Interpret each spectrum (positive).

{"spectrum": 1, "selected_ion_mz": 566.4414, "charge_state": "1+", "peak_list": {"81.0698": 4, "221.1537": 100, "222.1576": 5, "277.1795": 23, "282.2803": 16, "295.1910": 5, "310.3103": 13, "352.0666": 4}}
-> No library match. Ranked ion formulas (unconfirmed): C33H60NO6+ (69% of fragment height). Under C33H60NO6+: assigned ions: 310.3103 C20H40NO+, 295.1910 C17H27O4+, 282.2803 C18H36NO+, 277.1795 C17H25O3+, 221.1537 C14H21O2+, 81.0698 C6H9+. RT = 6.0 min

{"spectrum": 2, "selected_ion_mz": 554.4411, "charge_state": "1+", "peak_list": {"71.0855": [6, "C5H11+"], "73.0288": [7, "C3H5O2+"], "81.0699": [5, "C6H9+"], "89.0598": 8, "93.0706": [4, "C7H9+"], "135.0804": [6, "C9H11O+"], "221.1536": [100, "C14H21O2+"], "222.1583": 4, "235.2859": 4, "277.1793": [25, "C17H25O3+"], "291.1950": [23, "C18H27O3+"], "295.1884": 5, "309.2054": [16, "C18H29O4+"]}}
-> Ion C32H60NO6+, likely [M+NH4]+ of C32H56O6; structure open. (p = 0.70). RT = 6.3 min

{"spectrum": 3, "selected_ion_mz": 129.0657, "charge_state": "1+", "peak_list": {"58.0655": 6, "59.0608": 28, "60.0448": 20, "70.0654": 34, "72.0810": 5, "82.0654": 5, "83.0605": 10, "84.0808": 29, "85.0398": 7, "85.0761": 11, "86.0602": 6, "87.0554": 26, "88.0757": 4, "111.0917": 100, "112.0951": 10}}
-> Ion formula C5H9N2O2+; adduct and structure open. Some main peaks are unassigned, so the spectrum may be mixed. RT = 6.6 min

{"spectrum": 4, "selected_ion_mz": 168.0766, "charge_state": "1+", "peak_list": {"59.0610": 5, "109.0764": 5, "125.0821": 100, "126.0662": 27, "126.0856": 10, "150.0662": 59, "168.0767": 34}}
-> Ion formula C7H10N3O2+; adduct and structure open. RT = 6.4 min

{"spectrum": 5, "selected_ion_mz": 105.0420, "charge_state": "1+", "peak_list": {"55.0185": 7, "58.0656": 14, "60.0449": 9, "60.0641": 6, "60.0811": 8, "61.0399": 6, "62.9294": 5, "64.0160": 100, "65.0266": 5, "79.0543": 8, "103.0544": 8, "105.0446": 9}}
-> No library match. No confident formula. Fragments with one fitting formula: 60.0449 C2H6NO+. RT = 7.5 min

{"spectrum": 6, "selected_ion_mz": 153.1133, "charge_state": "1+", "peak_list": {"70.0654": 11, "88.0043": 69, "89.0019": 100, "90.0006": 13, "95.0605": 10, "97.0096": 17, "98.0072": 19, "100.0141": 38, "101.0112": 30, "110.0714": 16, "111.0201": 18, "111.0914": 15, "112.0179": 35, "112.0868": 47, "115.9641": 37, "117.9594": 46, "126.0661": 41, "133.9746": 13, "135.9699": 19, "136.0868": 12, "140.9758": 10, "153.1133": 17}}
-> Best ion formula, uncertain: C7H13N4+. Some main peaks are unassigned, so the spectrum may be mixed. RT = 6.3 min

{"spectrum": 7, "selected_ion_mz": 158.1173, "charge_state": "1+", "peak_list": {"56.0499": [24, "C3H6N+"], "57.0703": [4, "C4H9+"], "58.0656": [5, "C3H8N+"], "59.0608": 19, "69.0702": [14, "C5H9+ loss of C3H7NO2"], "70.0655": [11, "C4H8N+ loss of C4H8O2"], "72.0810": [13, "C4H10N+ loss of C4H6O2"], "73.0287": [6, "C3H5O2+ loss of C5H11N"], "73.0764": 4, "85.0396": 13, "86.0964": [43, "C5H12N+ loss of C3H4O2"], "90.9767": 100, "99.0552": 14, "99.0805": [7, "C6H11O+ loss of C2H5NO"], "100.0756": [12, "C5H10NO+ loss of C3H6O"], "102.0549": [17, "C4H8NO2+ loss of C4H8"], "102.0913": [33, "C5H12NO+ loss of C3H4O"], "112.1121": [86, "C7H14N+ loss of CH2O2"], "116.0705": [15, "C5H10NO2+ loss of C3H6"], "158.1174": [17, "precursor"]}}
-> Ion C8H16NO2+, likely [M+H]+ of C8H15NO2; structure open. Class: Carboxylic acids and derivatives. (p = 0.87). RT = 7.0 min.
Possible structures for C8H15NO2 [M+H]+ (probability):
2-(ethenylamino)-4-methylpentanoic acid, C=CNC(CC(C)C)C(=O)O: 0.06
2-methyl-4-(2-methylpropyl)-1,3-oxazolidin-5-one, CC(C)CC1NC(C)OC1=O: 0.06
other: 0.88

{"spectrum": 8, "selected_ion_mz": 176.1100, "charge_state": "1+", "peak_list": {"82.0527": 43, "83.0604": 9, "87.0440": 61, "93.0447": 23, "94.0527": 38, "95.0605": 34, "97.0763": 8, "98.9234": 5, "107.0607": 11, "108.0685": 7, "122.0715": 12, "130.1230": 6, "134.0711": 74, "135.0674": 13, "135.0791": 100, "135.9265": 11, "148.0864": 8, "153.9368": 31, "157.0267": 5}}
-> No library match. No confident formula. Fragments with one fitting formula: 130.1230 C7H16NO+. RT = 6.3 min

{"spectrum": 9, "selected_ion_mz": 189.1134, "charge_state": "1+", "peak_list": {"66.0342": [10, "C4H4N+"], "67.0295": [13, "C3H3N2+"], "80.0493": [4, "C5H6N+"], "84.0445": 12, "87.0189": 5, "102.9544": 10, "103.9628": 4, "106.0524": 3, "107.0602": [52, "C6H7N2+ loss of C4H6N2"], "118.9493": 21, "119.9571": 16, "120.9646": 24, "121.9727": 35, "125.0710": 14, "130.0245": 3, "147.0662": [3, "C7H7N4+ loss of C3H6"], "147.9512": 4, "148.0867": [46, "C8H10N3+ loss of C2H3N"], "149.0240": 4, "149.0822": [17, "C7H9N4+ loss of C3H4"], "165.9622": 5, "189.1134": [100, "precursor"]}}
-> Ion formula C10H13N4+; adduct and structure open. This scan alone may not settle the call. (p = 0.98). RT = 6.3 min

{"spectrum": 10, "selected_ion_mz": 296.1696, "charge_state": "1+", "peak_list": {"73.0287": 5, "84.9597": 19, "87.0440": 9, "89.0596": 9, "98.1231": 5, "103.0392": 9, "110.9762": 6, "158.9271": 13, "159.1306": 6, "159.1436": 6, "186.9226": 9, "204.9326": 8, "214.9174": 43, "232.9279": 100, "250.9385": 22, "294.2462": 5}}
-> Best ion formula, uncertain: C12H26NO7+. Some main peaks are unassigned, so the spectrum may be mixed. RT = 9.5 min

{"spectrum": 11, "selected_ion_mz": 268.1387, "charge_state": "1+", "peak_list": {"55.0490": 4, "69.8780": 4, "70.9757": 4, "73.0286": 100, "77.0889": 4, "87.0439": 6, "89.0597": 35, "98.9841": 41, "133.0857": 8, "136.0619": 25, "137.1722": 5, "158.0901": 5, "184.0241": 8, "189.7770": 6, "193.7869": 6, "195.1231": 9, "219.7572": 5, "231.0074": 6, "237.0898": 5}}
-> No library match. No confident formula. Fragments with one fitting formula: 89.0597 C4H9O2+, 87.0439 C4H7O2+, 73.0286 C3H5O2+. RT = 6.7 min

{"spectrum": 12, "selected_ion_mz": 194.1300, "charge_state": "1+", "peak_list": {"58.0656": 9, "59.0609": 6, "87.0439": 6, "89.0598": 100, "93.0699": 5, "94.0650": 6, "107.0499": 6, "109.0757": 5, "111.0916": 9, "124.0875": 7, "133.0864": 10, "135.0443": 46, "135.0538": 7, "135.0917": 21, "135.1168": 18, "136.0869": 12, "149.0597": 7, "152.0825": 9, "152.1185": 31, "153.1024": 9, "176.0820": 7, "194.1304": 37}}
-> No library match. No confident formula. Fragments with one fitting formula: 153.1024 C8H13N2O+, 135.1168 C10H15+, 135.0917 C8H11N2+, 111.0916 C6H11N2+, 109.0757 C6H9N2+, 107.0499 C7H7O+, 94.0650 C6H8N+, 93.0699 C7H9+, 59.0609 C2H7N2+, 58.0656 C3H8N+. RT = 7.4 min

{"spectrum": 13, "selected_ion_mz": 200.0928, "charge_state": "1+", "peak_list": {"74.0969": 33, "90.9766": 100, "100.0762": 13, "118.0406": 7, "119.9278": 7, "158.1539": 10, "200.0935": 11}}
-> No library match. No confident formula. Fragments with one fitting formula: 100.0762 C5H10NO+, 74.0969 C4H12N+. RT = 7.2 min

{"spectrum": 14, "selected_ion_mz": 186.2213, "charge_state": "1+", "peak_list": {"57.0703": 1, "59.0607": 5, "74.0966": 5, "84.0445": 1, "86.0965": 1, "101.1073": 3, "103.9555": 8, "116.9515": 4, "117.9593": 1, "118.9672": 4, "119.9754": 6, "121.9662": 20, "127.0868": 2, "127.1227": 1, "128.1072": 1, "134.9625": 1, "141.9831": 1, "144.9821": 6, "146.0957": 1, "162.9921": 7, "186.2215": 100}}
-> Best ion formula, uncertain: C12H28N+. The call may need more than this one scan. RT = 8.2 min

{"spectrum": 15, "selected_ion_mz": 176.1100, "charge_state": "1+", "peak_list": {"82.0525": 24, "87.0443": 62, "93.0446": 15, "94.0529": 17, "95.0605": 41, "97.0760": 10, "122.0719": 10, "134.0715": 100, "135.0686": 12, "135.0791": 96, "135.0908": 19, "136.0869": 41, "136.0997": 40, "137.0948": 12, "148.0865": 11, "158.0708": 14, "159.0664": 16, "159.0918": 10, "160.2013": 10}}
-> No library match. No confident formula. RT = 7.0 min

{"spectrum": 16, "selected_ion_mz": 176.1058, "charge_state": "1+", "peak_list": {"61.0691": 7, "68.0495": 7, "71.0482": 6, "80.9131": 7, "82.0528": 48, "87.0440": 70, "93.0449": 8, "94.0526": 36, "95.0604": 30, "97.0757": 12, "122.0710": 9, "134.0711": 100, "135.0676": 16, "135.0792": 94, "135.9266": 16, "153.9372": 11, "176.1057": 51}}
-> Best ion formula, uncertain: C11H14NO+. The call may need more than this one scan. Some main peaks are unassigned, so the spectrum may be mixed. RT = 6.4 min

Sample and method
Source given for the study: environmental samples
Mass spectrometer: Q Exactive
Preparation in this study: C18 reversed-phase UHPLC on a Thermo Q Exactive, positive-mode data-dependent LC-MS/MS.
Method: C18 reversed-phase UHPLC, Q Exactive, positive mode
Data set: EMP 500 Metabolomics
